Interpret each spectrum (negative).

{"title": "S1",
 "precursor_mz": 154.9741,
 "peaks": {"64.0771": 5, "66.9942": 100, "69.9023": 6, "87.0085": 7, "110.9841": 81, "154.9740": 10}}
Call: Precursor loses CO2 to 110.9841. It comes off at 9.2 min. Energy setting: 35.

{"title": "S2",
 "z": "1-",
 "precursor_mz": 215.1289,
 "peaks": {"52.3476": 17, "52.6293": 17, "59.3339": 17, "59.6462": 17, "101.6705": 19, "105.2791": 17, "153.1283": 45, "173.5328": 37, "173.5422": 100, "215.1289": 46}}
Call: Composition C11H19O4-; not identified further. A better scan would help confirm this. Much of the strong signal is not assigned to this ion. It comes off at 9.2 min. Energy setting: 35.

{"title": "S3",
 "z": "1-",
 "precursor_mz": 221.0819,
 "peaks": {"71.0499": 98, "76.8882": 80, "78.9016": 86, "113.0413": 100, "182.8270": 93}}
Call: Best ion formula, uncertain: C12H13O4-. A better scan would help confirm this. Much of the strong signal is not assigned to this ion. It comes off at 9.2 min. Energy setting: 35.

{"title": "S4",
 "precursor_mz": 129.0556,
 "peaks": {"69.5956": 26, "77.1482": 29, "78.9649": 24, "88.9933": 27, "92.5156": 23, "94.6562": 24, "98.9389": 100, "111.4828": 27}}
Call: Best ion formula, uncertain: C6H9O3-. A better scan would help confirm this. Much of the strong signal is not assigned to this ion. It comes off at 9.2 min. Energy setting: 35.

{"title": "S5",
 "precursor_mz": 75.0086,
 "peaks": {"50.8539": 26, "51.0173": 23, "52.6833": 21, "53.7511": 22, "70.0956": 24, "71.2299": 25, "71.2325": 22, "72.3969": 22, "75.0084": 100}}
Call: Composition C2H3O3-; not identified further. Possibly formed in the source. Much of the strong signal is not assigned to this ion. It comes off at 9.2 min. Energy setting: 35.

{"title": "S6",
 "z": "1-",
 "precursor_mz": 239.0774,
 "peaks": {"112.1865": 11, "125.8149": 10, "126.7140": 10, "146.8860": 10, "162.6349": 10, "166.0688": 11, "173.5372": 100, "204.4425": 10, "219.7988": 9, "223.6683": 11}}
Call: Best ion formula, uncertain: C8H15O8-. A better scan would help confirm this. Much of the strong signal is not assigned to this ion. It comes off at 9.2 min. Energy setting: 35.

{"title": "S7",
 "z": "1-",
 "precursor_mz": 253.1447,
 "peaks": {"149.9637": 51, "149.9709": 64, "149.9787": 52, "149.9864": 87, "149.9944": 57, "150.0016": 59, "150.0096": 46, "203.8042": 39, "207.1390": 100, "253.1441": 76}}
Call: Best ion formula, uncertain: C14H21O4-. Much of the strong signal is not assigned to this ion. It comes off at 9.2 min. Energy setting: 35.

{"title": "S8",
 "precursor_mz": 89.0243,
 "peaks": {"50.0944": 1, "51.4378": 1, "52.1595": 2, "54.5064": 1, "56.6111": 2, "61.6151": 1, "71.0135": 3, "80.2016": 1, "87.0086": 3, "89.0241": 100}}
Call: Composition C3H5O3-; not identified further. A better scan would help confirm this. It comes off at 9.2 min. Energy setting: 35.

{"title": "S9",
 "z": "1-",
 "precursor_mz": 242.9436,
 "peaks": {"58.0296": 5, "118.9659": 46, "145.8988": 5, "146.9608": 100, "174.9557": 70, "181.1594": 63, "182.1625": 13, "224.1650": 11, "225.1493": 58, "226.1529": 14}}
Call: Likely inorganic or metal-containing ion. A better scan would help confirm this. (p = 0.78) The spectrum may be mixed. It comes off at 9.2 min. Energy setting: 35.

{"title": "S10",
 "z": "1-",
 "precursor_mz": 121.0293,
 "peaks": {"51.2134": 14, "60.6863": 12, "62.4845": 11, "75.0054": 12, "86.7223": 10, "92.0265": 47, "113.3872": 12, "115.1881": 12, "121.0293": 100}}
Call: [M-H]- of C7H6O2; a weak lead is 3-Hydroxybenzaldehyde, O=Cc1cccc(O)c1 or something close to it. It comes off at 9.2 min. Energy setting: 35.

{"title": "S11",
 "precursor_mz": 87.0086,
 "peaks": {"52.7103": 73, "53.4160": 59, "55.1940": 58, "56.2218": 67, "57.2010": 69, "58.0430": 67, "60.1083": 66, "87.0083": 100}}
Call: Composition C3H3O3-; not identified further. Possibly formed in the source. Much of the strong signal is not assigned to this ion. It comes off at 9.2 min. Energy setting: 35.

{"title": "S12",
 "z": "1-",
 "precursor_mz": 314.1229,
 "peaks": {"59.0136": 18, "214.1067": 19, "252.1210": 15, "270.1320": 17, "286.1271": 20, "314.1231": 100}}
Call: Composition C17H17N2O4-; not identified further. What was isolated is the M+1 isotope of that ion. It comes off at 9.2 min. Energy setting: 35.

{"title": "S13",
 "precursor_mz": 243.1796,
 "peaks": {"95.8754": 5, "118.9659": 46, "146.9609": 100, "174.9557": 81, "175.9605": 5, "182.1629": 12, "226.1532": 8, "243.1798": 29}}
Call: Composition C13H24NO3-; not identified further. What was isolated is the M+1 isotope of that ion. The spectrum may be mixed. It comes off at 9.3 min. Energy setting: 35.

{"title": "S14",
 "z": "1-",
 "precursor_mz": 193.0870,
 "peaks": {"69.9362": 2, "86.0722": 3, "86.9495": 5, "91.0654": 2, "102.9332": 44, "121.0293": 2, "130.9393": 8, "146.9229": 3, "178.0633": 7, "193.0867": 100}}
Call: Best ion formula, uncertain: C11H13O3-. It comes off at 9.3 min. Energy setting: 35.

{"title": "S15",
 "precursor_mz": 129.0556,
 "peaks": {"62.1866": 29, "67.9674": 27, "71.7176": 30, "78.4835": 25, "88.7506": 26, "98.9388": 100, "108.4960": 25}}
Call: Best ion formula, uncertain: C6H9O3-. A better scan would help confirm this. Much of the strong signal is not assigned to this ion. It comes off at 9.3 min. Energy setting: 35.

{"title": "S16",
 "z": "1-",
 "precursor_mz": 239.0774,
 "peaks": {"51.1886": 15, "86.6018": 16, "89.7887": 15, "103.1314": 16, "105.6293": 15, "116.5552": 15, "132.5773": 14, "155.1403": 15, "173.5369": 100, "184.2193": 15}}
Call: Best ion formula, uncertain: C8H15O8-. Much of the strong signal is not assigned to this ion. It comes off at 9.3 min. Energy setting: 35.

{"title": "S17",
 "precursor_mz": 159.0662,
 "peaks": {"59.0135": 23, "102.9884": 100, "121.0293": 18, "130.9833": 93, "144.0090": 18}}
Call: Best ion formula, uncertain: C7H11O4-. Much of the strong signal is not assigned to this ion. The spectrum may be mixed. It comes off at 9.3 min. Energy setting: 35.

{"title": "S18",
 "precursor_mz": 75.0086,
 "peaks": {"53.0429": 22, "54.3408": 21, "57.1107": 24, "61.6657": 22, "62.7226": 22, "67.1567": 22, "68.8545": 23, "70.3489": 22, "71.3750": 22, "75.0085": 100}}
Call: Composition C2H3O3-; not identified further. Possibly formed in the source. Much of the strong signal is not assigned to this ion. It comes off at 9.3 min. Energy setting: 35.

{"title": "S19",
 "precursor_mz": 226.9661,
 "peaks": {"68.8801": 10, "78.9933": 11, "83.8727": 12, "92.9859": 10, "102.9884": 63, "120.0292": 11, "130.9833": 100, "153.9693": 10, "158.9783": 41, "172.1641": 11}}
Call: Likely inorganic or metal-containing ion. A better scan would help confirm this. (p = 0.78). It comes off at 9.3 min. Energy setting: 35.

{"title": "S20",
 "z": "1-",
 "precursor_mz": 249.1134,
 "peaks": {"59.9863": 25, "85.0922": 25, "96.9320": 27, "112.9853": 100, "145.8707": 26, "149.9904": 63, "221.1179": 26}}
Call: Composition C14H17O4-; not identified further. A better scan would help confirm this. Much of the strong signal is not assigned to this ion. It comes off at 9.3 min. Energy setting: 35.

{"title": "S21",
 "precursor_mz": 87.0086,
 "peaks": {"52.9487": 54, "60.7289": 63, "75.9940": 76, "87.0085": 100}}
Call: Composition C3H3O3-; not identified further. Possibly formed in the source. Much of the strong signal is not assigned to this ion. It comes off at 9.3 min. Energy setting: 35.

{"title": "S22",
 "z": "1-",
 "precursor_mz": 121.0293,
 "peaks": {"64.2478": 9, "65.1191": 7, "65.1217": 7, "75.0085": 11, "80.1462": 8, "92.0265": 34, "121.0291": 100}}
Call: [M-H]- of C7H6O2; a weak lead is 4-hydroxybenzaldehyde, O=Cc1ccc(O)cc1 or something close to it. It comes off at 9.3 min. Energy setting: 35.

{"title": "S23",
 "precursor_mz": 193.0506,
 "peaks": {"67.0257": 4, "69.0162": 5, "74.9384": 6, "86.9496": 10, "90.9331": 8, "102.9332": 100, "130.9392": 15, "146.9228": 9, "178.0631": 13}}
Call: Best ion formula, uncertain: C10H9O4-. The spectrum may be mixed. It comes off at 9.3 min. Energy setting: 35.

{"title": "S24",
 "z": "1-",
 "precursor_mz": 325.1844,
 "peaks": {"57.0904": 4, "68.1917": 4, "77.3390": 4, "140.6889": 4, "154.3859": 4, "159.7380": 4, "173.5386": 52, "183.0118": [66, "C8H7O3S-"], "184.0194": [7, "C8H8O3S-•"], "325.1841": [100, "precursor"]}}
Call: C18H29O3S-; most likely C18H30O3S as [M-H]-. No structure assigned. Class: Benzene and substituted derivatives. (p = 0.99). It comes off at 9.4 min. Energy setting: 35.
Chance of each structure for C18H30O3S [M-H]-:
- 4-dodecan-3-ylbenzenesulfonic acid, CCCCCCCCCC(CC)c1ccc(S(=O)(=O)O)cc1, p=17%
- 4-dodecan-6-ylbenzenesulfonic acid, CCCCCCC(CCCCC)c1ccc(S(=O)(=O)O)cc1, p=12%
- 4-dodecan-2-ylbenzenesulfonic acid, CCCCCCCCCCC(C)c1ccc(S(=O)(=O)O)cc1, p=6%
- Dodecylbenzenesulfonic acid, CCCCCCCCCCCCc1ccc(S(=O)(=O)O)cc1, p=5%
- none of these, p=60%

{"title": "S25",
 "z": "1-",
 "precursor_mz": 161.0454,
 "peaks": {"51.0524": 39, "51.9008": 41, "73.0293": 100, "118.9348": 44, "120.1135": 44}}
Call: Best ion formula, uncertain: C6H9O5-. Much of the strong signal is not assigned to this ion. It comes off at 9.4 min. Energy setting: 35.

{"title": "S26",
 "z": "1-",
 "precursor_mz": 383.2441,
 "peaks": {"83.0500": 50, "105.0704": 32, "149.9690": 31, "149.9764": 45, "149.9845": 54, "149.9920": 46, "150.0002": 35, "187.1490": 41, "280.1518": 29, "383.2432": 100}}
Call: Composition C21H35O6-; not identified further. A better scan would help confirm this. Much of the strong signal is not assigned to this ion. It comes off at 9.4 min. Energy setting: 35.

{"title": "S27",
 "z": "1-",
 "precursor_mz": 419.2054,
 "peaks": {"109.0656": [15, "C7H9O-"], "113.0970": [18, "C7H13O-"], "175.1128": [17, "C12H15O-"], "189.1282": [44, "C13H17O-"], "229.0844": [95, "C12H14NaO3-"], "271.2063": [69, "C19H27O-"], "315.1964": [38, "C20H27O3-"], "333.2072": [67, "C20H29O4-"], "337.1785": 35, "355.1886": [100, "C20H28NaO4-"]}}
Call: C21H32NaO7-; most likely C20H32O5 as [M-H+HCOONa]-. No structure assigned. Another ion of the same compound would help confirm this. (p = 0.72). It comes off at 9.4 min. Energy setting: 35.

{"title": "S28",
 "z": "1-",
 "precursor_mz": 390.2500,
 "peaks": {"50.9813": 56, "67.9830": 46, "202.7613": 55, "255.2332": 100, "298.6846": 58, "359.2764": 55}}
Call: Best ion formula, uncertain: C19H36NO7-. A better scan would help confirm this. Much of the strong signal is not assigned to this ion. It comes off at 9.4 min. Energy setting: 35.

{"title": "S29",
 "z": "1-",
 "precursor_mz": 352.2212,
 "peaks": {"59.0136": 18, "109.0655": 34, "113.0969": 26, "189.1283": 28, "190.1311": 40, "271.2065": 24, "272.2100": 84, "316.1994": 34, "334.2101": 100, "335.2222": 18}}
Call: Composition C20H31O5-; not identified further. What was isolated is the M+1 isotope of that ion. It comes off at 9.4 min. Energy setting: 35.

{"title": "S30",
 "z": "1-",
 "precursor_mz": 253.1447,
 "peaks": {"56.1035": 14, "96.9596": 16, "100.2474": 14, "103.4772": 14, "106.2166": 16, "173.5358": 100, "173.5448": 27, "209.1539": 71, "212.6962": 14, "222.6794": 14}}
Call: Composition C14H21O4-; not identified further. Much of the strong signal is not assigned to this ion. It comes off at 9.4 min. Energy setting: 35.

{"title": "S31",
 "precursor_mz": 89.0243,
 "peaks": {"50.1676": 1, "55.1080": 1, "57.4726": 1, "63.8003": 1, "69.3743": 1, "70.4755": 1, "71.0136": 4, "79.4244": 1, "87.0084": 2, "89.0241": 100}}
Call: Composition C3H5O3-; not identified further. A better scan would help confirm this. It comes off at 9.4 min. Energy setting: 35.

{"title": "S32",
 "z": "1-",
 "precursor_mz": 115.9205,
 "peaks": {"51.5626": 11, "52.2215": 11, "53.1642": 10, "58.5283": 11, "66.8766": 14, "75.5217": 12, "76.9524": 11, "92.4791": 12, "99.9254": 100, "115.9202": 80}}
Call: Likely inorganic or metal-containing ion. A better scan would help confirm this. (p = 0.78). It comes off at 9.4 min. Energy setting: 35.

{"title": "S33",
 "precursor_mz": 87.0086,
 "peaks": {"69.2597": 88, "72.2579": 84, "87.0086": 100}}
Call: Composition C3H3O3-; not identified further. Possibly formed in the source. Much of the strong signal is not assigned to this ion. It comes off at 9.4 min. Energy setting: 35.

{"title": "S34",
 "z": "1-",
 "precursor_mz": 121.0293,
 "peaks": {"66.9842": 10, "92.0265": [34, "C6H4O-•"], "93.0345": [12, "C6H5O-"], "121.0292": [100, "precursor"]}}
Call: C7H5O2-; most likely C7H6O2 as [M-H]-. No structure assigned. (p = 0.78). It comes off at 9.4 min. Energy setting: 35.
Chance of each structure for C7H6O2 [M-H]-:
- 3-Hydroxybenzaldehyde, O=Cc1cccc(O)c1, p=30%
- 4-hydroxybenzaldehyde, O=Cc1ccc(O)cc1, p=8%
- 2-Hydroxybenzaldehyde, O=Cc1ccccc1O, p=7%
- none of these, p=55%

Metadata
Organism or sample type: Homo sapiens
Mass spectrometer: Thermo Fusion Tribrid Orbitrap
Clinical group: non-IBD control
Material: colon biopsy
Treatment: none (non-IBD control)
Sample: factor: Control; sample source: Biopsy; chromatography: Reversed phase; ACQUITY UPLC CSH C18 (100 x 1 mm, 1.7 um)
Title: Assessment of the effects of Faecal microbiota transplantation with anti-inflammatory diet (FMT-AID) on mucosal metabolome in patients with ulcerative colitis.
